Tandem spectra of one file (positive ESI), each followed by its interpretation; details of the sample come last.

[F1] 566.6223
300.3262 (100, C19H42NO+), 566.6254 (60, C38H80NO+ (precursor)), 282.3158 (27, C19H40N+), 370.3680 (12), 520.5814 (10, C36H74N+ loss of C2H6O), 97.1009 (8, C7H13+), 267.2684 (8, C18H35O+), 352.3576 (6), 111.1170 (5, C8H15+), 536.5754 (4, C36H74NO+ loss of C2H6)
Tentative composition C38H80NO+. This scan alone may not settle the call. Observed at 4050 s.

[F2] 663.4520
495.2655 (100, C30H40O4P+), 551.3284 (46, C34H48O4P+), 439.2030 (20, C26H32O4P+), 368.3888 (19), 312.3255 (10), 607.3907 (9, C38H56O4P+ loss of C4H8), 644.6696 (9), 266.2844 (9), 294.3159 (7), 396.4203 (6)
[M+H]+ of C42H63O4P; probably Tris(2,4-di-tert-butylphenyl)phosphate, CC(C)(C)c1ccc(OP(=O)(Oc2ccc(C(C)(C)C)cc2C(C)(C)C)Oc2ccc(C(C)(C)C)cc2C(C)(C)C)c(C(C)(C)C)c1 or a near isomer. Likely class: Organic phosphoric acids and derivatives. Observed at 4053 s.
Ranked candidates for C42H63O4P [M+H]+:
  0.38 Tris(2,4-di-tert-butylphenyl)phosphate, CC(C)(C)c1ccc(OP(=O)(Oc2ccc(C(C)(C)C)cc2C(C)(C)C)Oc2ccc(C(C)(C)C)cc2C(C)(C)C)c(C(C)(C)C)c1
  0.04 tris(3,5-ditert-butylphenyl) phosphate, CC(C)(C)c1cc(OP(=O)(Oc2cc(C(C)(C)C)cc(C(C)(C)C)c2)Oc2cc(C(C)(C)C)cc(C(C)(C)C)c2)cc(C(C)(C)C)c1
  0.58 not listed

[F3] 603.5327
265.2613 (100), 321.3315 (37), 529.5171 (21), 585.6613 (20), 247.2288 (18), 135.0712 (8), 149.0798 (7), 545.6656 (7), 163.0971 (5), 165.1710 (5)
The ion is C39H71O4+. This scan alone may not settle the call. Observed at 4055 s.

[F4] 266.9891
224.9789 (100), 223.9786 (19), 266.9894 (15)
Likely inorganic or metal-containing ion. Observed at 4078 s.

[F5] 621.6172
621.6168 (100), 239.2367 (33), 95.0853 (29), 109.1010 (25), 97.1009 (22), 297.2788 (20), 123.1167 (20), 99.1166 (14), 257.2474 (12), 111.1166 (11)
Candidate ion formulas, none certain: C41H81O3+ (score 0.84, explains 97%). The first would be C41H80O3 as [M+H]+. Under C41H81O3+: main product ions: 297.2788 C19H37O2+, 257.2474 C16H33O2+, 239.2367 C16H31O+, 123.1167 C9H15+, 111.1166 C8H15+, 109.1010 C8H13+, 99.1166 C7H15+, 97.1009 C7H13+, 95.0853 C7H11+. Observed at 4086 s.

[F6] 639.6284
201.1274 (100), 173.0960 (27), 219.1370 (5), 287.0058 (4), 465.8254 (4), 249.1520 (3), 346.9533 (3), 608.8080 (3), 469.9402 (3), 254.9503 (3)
Candidate ion formulas, none certain: C41H83O4+ (score 0.72, explains 45%). The first would be C41H82O4 as [M+H]+. Observed at 4088 s.

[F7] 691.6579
97.1009 (100, C7H13+), 95.0853 (93, C7H11+), 109.1011 (64, C8H13+), 121.1011 (54, C9H13+), 111.1167 (45, C8H15+), 135.1168 (37, C10H15+), 123.1169 (32, C9H15+), 184.0735 (27), 265.2520 (24, C18H33O+), 149.1328 (19, C11H17+)
Tentative composition C45H87O4+. Observed at 4093 s.

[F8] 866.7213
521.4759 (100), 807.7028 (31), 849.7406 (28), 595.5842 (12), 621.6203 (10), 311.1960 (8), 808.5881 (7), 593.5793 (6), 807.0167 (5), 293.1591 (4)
Tentative composition C55H96NO6+. Observed at 4104 s.

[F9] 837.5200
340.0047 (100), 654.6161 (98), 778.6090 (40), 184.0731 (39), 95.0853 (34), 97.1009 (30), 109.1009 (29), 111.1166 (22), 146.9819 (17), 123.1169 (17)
Small ions: 123.1169 C9H15+, 111.1166 C8H15+, 109.1009 C8H13+, 97.1009 C7H13+, 95.0853 C7H11+. Observed at 4109 s.

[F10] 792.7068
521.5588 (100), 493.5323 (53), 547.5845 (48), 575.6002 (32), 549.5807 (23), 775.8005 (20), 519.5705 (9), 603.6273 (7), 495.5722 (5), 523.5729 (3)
Tentative composition C49H94NO6+. Observed at 4119 s.

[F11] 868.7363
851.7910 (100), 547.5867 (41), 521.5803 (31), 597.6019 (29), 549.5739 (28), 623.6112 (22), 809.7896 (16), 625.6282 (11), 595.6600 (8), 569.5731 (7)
Tentative composition C55H98NO6+. Observed at 4127 s.

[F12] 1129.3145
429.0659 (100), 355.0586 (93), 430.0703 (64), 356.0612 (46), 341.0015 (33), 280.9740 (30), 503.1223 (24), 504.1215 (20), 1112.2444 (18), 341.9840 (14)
Likely siloxane background ion. This scan alone may not settle the call. Observed at 4134 s.

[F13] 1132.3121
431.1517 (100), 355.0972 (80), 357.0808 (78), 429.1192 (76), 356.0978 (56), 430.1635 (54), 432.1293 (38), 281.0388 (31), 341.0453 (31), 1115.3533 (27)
Likely siloxane background ion. This scan alone may not settle the call. Observed at 4135 s.

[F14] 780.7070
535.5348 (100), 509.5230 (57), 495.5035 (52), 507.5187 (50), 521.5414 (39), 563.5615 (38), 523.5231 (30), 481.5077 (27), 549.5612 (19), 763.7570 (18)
Tentative composition C48H94NO6+. Observed at 4146 s.

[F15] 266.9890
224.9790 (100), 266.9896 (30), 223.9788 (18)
Likely inorganic or metal-containing ion. Observed at 4147 s.

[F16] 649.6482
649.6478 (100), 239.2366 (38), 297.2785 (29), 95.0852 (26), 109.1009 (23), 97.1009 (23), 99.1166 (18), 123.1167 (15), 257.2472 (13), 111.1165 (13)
Candidate ion formulas, none certain: C43H85O3+ (score 0.87, explains 96%). The first would be C43H84O3 as [M+H]+. Under C43H85O3+: peaks explained: 297.2785 C19H37O2+, 257.2472 C16H33O2+, 239.2366 C16H31O+, 123.1167 C9H15+, 111.1165 C8H15+, 109.1009 C8H13+, 99.1166 C7H15+, 97.1009 C7H13+, 95.0852 C7H11+. Observed at 4156 s.

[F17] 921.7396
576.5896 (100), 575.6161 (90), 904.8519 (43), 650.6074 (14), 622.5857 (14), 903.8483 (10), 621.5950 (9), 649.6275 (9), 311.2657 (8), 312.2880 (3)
Tentative composition C54H102N2O7P+. This ion alone may not settle the call. Observed at 4158 s.

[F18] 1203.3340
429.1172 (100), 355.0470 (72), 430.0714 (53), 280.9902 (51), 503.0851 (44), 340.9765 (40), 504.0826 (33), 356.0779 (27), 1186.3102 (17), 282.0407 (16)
Likely siloxane background ion. This scan alone may not settle the call. Observed at 4169 s.

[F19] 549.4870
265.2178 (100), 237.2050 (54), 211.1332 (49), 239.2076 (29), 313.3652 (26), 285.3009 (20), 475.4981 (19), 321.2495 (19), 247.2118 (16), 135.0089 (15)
The ion is C35H65O4+. This scan alone may not settle the call. Observed at 4172 s.

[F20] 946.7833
601.5758 (100, C37H77O5+), 929.7985 (77), 625.5632 (53), 673.5804 (18, C46H75NO2+•), 623.5773 (12, C43H75O2+), 599.5786 (10), 603.5883 (10, C44H75+), 647.5370 (10, C44H71O3+), 649.5397 (7, C40H73O6+), 313.2446 (7)
Tentative composition C61H104NO6+. Observed at 4180 s.

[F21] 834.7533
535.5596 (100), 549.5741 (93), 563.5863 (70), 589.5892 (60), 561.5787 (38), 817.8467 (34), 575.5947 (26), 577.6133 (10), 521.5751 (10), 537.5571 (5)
Tentative composition C52H100NO6+. This scan alone may not settle the call. Observed at 4200 s.

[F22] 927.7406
599.6329 (100), 671.6297 (83, C43H84NaO3+), 645.6129 (80, C41H82NaO3+), 351.2746 (18, C18H39O6+), 909.9299 (14), 672.6282 (12), 600.6228 (11), 580.6355 (11), 579.6753 (10), 577.5591 (10)
The ion is C59H100NaO6+. Likely class: Glycerolipids. This scan alone may not settle the call. Observed at 4207 s.

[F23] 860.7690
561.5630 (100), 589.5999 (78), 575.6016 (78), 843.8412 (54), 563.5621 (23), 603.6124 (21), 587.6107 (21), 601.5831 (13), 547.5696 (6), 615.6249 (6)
Tentative composition C54H102NO6+. Observed at 4208 s.

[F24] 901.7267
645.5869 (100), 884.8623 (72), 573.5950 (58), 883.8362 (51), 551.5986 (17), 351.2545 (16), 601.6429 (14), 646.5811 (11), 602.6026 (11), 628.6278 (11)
Tentative composition C57H98NaO6+. This scan alone may not settle the call. Observed at 4211 s.

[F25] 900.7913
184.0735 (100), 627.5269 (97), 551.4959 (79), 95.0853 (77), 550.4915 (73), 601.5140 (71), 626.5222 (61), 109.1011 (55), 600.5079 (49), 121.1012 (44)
Small ions: 121.1012 C9H13+, 109.1011 C8H13+, 95.0853 C7H11+. Observed at 4213 s.

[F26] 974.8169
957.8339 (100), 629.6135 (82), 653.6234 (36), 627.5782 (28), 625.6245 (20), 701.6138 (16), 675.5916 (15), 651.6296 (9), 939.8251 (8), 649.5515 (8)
The ion is C63H108NO6+. This scan alone may not settle the call. Observed at 4215 s.

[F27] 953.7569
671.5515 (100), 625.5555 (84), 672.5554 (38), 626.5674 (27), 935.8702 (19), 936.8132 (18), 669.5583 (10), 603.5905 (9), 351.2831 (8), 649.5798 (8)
The ion is C61H102NaO6+. This scan alone may not settle the call. Observed at 4216 s.

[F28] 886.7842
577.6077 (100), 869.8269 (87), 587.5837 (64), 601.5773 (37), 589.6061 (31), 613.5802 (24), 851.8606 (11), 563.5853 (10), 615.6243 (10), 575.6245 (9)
Tentative composition C56H104NO6+. Observed at 4218 s.

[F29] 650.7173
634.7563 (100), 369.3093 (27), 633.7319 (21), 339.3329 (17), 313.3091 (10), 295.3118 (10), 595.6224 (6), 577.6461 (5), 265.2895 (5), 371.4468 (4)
Likely inorganic or metal-containing ion. This scan alone may not settle the call. Observed at 4220 s.

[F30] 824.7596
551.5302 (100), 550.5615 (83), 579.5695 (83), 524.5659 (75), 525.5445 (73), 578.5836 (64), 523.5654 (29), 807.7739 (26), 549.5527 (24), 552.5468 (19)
Tentative composition C51H100NO6+. The selected precursor is its M+2 isotope peak. Observed at 4222 s.

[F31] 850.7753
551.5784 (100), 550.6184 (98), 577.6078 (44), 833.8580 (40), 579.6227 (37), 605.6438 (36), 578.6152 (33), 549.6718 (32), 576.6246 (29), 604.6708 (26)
Tentative composition C53H102NO6+. The selected precursor is its M+2 isotope peak. Observed at 4222 s.

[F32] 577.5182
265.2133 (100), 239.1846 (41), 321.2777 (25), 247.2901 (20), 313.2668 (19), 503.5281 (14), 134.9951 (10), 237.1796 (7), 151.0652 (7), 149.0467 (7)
Tentative composition C37H69O4+. This scan alone may not settle the call. Observed at 4222 s.

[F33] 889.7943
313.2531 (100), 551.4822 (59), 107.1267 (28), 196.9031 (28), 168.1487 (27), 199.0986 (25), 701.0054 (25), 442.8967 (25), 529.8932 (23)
Tentative composition C55H105N2O6+. This ion alone may not settle the call. Observed at 4224 s.

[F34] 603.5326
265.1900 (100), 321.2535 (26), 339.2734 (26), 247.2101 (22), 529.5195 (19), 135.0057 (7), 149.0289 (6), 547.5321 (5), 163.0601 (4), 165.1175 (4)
The ion is C39H71O4+. This scan alone may not settle the call. Observed at 4230 s.

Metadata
Organism or sample type: Homo sapiens
Mass spectrometer: LTQ Orbitrap Velos
Material: Calu-3 2B4 cells
Treatment: MERS-CoV expressing RFP infection
Time: 0 hours
Method: lipidomics, positive mode
Dataset: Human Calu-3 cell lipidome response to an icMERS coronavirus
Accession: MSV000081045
